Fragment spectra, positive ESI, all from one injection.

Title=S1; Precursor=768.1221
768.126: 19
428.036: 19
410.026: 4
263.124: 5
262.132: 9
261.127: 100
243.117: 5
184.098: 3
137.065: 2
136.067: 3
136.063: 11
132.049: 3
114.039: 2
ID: C21H37N7O16P3S+; most likely C21H36N7O16P3S as [M+H]+. No structure assigned. Class: Purine nucleotides. (p = 0.98). tR 446 s. Energy setting: 15.
Ranked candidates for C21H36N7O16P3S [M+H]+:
- Coenzyme a, CC(C)(COP(=O)(O)OP(=O)(O)OCC1OC(n2cnc3c(N)ncnc32)C(O)C1OP(=O)(O)O)C(O)C(=O)NCCC(=O)NCCS: 0.30
- not listed: 0.70

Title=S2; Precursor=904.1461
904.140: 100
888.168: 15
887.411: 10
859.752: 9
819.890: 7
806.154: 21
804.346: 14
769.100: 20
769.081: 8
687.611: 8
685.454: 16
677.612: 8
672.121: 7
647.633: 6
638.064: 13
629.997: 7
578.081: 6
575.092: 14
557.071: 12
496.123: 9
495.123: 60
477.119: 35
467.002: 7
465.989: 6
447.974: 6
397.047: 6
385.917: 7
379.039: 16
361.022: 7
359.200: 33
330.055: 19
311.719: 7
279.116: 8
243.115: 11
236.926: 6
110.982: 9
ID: [M+K]+ of C27H46N7O17P3S; a weak lead is hexanoyl-CoA, CCCCCC(=O)SCCNC(=O)CCNC(=O)C(O)C(C)(C)COP(=O)(O)OP(=O)(O)OCC1OC(n2cnc3c(N)ncnc32)C(O)C1OP(=O)(O)O or something close to it. Class: Fatty Acyls. Another ion of the same compound would help confirm this. (p = 0.52). tR 452 s. Energy setting: 15.

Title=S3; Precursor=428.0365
428.032: 10 = C10H16N5O10P2+ precursor
421.128: 5
392.819: 3
389.346: 7
387.233: 3
385.213: 6
354.160: 4
347.259: 4
343.385: 4
330.264: 5
317.685: 3
312.050: 12
311.753: 8
306.228: 5
293.033: 9
285.847: 7
285.795: 6
271.231: 6
246.285: 3
244.988: 4
239.082: 4
237.847: 4
186.060: 4
181.883: 6
176.994: 7
145.079: 3
144.903: 5
137.066: 4
136.062: 100
135.976: 9
119.035: 20
98.984: 4
98.125: 8
98.096: 3
97.030: 12 = C5H5O2+
67.058: 5
ID: [M+H]+ of C10H15N5O10P2; a weak lead is Adenosine 5'-diphosphate, Nc1ncnc2c1ncn2C1OC(COP(=O)(O)OP(=O)(O)O)C(O)C1O or something close to it. (p = 0.58). tR 455 s. Energy setting: 15.
Ranked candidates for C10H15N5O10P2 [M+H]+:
- adenosine-2'-5'-diphosphate, Nc1ncnc2c1ncn2C1OC(COP(=O)(O)O)C(O)C1OP(=O)(O)O: 0.30
- Adenosine 5'-diphosphate, Nc1ncnc2c1ncn2C1OC(COP(=O)(O)OP(=O)(O)O)C(O)C1O: 0.12
- Adenosine 3',5'-diphosphate, Nc1ncnc2c1ncn2C1OC(COP(=O)(O)O)C(OP(=O)(O)O)C1O: 0.07
- Nc1ncnc2c1ncn2C1OC(CO)C(OP(=O)(O)OP(=O)(O)O)C1O: 0.04
- not listed: 0.47

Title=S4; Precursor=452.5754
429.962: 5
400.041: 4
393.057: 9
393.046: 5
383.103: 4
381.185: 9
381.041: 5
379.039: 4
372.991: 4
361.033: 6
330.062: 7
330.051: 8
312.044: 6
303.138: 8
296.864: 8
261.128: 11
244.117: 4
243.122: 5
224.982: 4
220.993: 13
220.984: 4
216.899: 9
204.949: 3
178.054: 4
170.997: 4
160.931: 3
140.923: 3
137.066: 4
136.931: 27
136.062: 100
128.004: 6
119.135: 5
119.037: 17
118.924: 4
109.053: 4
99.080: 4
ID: Reads as multiply charged ion. Another ion of the same compound would help confirm this. (p = 0.90). tR 445 s. Energy setting: 15.

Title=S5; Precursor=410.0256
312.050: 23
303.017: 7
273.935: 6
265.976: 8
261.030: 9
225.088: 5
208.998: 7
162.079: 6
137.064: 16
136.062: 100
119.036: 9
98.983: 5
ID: C10H14N5O9P2+; most likely C10H13N5O9P2 as [M+H]+. No structure assigned. tR 451 s. Energy setting: 15.

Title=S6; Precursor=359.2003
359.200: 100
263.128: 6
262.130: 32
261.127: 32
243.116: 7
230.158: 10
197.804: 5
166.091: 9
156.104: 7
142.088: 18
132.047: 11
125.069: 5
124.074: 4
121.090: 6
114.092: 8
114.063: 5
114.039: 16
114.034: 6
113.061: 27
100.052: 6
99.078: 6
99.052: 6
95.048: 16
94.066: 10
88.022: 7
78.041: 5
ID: Precursor loses C5H7NO3 to 230.158. tR 448 s. Energy setting: 15.

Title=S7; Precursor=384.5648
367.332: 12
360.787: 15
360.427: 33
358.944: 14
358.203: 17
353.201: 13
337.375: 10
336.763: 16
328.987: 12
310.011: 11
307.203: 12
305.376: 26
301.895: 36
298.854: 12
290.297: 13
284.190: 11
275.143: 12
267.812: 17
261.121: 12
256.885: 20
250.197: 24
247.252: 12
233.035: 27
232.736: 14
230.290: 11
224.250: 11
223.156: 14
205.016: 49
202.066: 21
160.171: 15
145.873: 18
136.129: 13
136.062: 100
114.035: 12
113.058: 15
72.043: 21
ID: Not annotated. tR 455 s. Energy setting: 15.

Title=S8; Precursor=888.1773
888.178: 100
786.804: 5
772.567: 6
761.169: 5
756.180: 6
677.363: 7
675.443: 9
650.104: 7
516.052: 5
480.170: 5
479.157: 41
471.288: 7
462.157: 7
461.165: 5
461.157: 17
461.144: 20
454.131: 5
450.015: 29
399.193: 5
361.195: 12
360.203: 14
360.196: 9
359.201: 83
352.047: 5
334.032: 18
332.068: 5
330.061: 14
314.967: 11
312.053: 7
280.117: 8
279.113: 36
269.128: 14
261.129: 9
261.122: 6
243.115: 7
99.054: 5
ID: C27H46N7NaO17P3S+; most likely C27H46N7O17P3S as [M+Na]+. No structure assigned. (p = 0.71). tR 455 s. Energy setting: 15.
Ranked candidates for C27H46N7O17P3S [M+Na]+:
- hexanoyl-CoA, CCCCCC(=O)SCCNC(=O)CCNC(=O)C(O)C(C)(C)COP(=O)(O)OP(=O)(O)OCC1OC(n2cnc3c(N)ncnc32)C(O)C1OP(=O)(O)O: 0.13
- 4-methylpentanoyl-CoA, CC(C)CCC(=O)SCCNC(=O)CCNC(=O)C(O)C(C)(C)COP(=O)(O)OP(=O)(O)OCC1OC(n2cnc3c(N)ncnc32)C(O)C1OP(=O)(O)O: 0.07
- CCC(C)CC(=O)SCCNC(=O)CCNC(=O)C(O)C(C)(C)COP(=O)(O)OP(=O)(O)OCC1OC(n2cnc3c(N)ncnc32)C(O)C1OP(=O)(O)O: 0.04
- CCC(CC)C(=O)SCCNC(=O)CCNC(=O)C(O)C(C)(C)COP(=O)(O)OP(=O)(O)OCC1OC(n2cnc3c(N)ncnc32)C(O)C1OP(=O)(O)O: 0.03
- not listed: 0.73

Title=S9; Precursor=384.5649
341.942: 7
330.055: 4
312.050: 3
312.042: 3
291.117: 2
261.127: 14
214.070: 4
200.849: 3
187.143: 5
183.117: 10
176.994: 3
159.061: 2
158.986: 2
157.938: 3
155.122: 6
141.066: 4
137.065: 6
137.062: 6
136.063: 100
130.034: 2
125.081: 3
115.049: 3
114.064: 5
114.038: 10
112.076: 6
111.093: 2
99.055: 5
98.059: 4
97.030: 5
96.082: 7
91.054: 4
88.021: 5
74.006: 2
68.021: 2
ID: Reads as multiply charged ion. Another ion of the same compound would help confirm this. (p = 0.90). tR 446 s. Energy setting: 15.

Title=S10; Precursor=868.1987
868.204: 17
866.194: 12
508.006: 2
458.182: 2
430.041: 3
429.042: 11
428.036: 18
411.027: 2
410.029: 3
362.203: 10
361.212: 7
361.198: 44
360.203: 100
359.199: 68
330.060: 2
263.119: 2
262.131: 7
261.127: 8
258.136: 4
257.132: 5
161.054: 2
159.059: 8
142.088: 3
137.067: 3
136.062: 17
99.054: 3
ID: Best ion formula, uncertain: C27H47N7O17P3S+. What was isolated is the M+2 isotope of that ion. (p = 0.70). tR 447 s. Energy setting: 15.

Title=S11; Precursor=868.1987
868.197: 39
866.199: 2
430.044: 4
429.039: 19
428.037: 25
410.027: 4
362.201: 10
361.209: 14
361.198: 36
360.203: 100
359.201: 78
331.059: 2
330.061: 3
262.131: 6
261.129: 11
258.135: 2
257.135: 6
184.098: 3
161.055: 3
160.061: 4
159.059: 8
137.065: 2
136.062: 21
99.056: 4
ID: Best ion formula, uncertain: C27H47N7O17P3S+. What was isolated is the M+2 isotope of that ion. (p = 0.69). tR 448 s. Energy setting: 15.

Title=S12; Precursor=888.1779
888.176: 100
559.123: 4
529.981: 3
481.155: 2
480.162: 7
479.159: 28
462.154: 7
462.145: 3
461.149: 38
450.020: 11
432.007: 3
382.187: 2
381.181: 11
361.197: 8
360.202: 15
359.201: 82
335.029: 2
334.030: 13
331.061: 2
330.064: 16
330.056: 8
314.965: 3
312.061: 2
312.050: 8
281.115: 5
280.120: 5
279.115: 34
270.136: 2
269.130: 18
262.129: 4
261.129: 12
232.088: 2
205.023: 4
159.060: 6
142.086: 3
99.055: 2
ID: C27H46N7NaO17P3S+; most likely C27H46N7O17P3S as [M+Na]+. No structure assigned. (p = 0.76). tR 445 s. Energy setting: 15.
Ranked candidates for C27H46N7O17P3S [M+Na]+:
- hexanoyl-CoA, CCCCCC(=O)SCCNC(=O)CCNC(=O)C(O)C(C)(C)COP(=O)(O)OP(=O)(O)OCC1OC(n2cnc3c(N)ncnc32)C(O)C1OP(=O)(O)O: 0.14
- 4-methylpentanoyl-CoA, CC(C)CCC(=O)SCCNC(=O)CCNC(=O)C(O)C(C)(C)COP(=O)(O)OP(=O)(O)OCC1OC(n2cnc3c(N)ncnc32)C(O)C1OP(=O)(O)O: 0.07
- CCC(C)CC(=O)SCCNC(=O)CCNC(=O)C(O)C(C)(C)COP(=O)(O)OP(=O)(O)OCC1OC(n2cnc3c(N)ncnc32)C(O)C1OP(=O)(O)O: 0.04
- CCC(CC)C(=O)SCCNC(=O)CCNC(=O)C(O)C(C)(C)COP(=O)(O)OP(=O)(O)OCC1OC(n2cnc3c(N)ncnc32)C(O)C1OP(=O)(O)O: 0.03
- not listed: 0.72

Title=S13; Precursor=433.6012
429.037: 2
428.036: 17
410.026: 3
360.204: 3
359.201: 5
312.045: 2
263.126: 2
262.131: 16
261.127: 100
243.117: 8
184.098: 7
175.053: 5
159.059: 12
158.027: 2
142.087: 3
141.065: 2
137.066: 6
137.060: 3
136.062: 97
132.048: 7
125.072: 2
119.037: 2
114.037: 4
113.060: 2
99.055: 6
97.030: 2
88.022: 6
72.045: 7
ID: Unknown. tR 453 s. Energy setting: 15.

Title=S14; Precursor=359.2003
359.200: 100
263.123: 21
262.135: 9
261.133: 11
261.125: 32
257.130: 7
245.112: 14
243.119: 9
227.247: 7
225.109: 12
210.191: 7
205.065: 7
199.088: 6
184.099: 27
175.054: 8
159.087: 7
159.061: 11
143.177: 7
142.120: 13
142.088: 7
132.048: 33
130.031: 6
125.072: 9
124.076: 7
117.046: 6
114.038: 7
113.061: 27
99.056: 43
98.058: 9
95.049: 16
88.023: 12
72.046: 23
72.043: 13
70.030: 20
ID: Unassigned. tR 447 s. Energy setting: 15.

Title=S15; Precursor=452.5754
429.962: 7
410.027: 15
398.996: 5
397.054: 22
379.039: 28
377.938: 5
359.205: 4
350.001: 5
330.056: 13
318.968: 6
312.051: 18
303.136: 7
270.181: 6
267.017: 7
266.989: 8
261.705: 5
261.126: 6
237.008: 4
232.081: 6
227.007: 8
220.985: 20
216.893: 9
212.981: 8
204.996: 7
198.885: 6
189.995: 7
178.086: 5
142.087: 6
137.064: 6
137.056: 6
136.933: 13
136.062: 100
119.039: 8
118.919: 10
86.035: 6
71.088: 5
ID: Reads as multiply charged ion. Another ion of the same compound would help confirm this. (p = 0.90). tR 446 s. Energy setting: 15.

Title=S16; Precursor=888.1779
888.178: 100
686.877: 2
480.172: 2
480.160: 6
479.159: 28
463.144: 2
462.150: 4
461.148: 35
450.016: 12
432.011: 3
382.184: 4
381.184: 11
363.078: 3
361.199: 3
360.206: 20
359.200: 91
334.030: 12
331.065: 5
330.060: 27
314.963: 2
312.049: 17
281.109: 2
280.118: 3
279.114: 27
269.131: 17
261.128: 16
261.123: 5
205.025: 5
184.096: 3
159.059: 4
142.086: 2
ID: C27H46N7NaO17P3S+; most likely C27H46N7O17P3S as [M+Na]+. No structure assigned. (p = 0.75). tR 446 s. Energy setting: 15.
Ranked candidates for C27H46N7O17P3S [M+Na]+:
- hexanoyl-CoA, CCCCCC(=O)SCCNC(=O)CCNC(=O)C(O)C(C)(C)COP(=O)(O)OP(=O)(O)OCC1OC(n2cnc3c(N)ncnc32)C(O)C1OP(=O)(O)O: 0.14
- 4-methylpentanoyl-CoA, CC(C)CCC(=O)SCCNC(=O)CCNC(=O)C(O)C(C)(C)COP(=O)(O)OP(=O)(O)OCC1OC(n2cnc3c(N)ncnc32)C(O)C1OP(=O)(O)O: 0.07
- CCC(C)CC(=O)SCCNC(=O)CCNC(=O)C(O)C(C)(C)COP(=O)(O)OP(=O)(O)OCC1OC(n2cnc3c(N)ncnc32)C(O)C1OP(=O)(O)O: 0.04
- CCC(CC)C(=O)SCCNC(=O)CCNC(=O)C(O)C(C)(C)COP(=O)(O)OP(=O)(O)OCC1OC(n2cnc3c(N)ncnc32)C(O)C1OP(=O)(O)O: 0.03
- not listed: 0.72

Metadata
MS platform: Waters SYNAPT G2-S
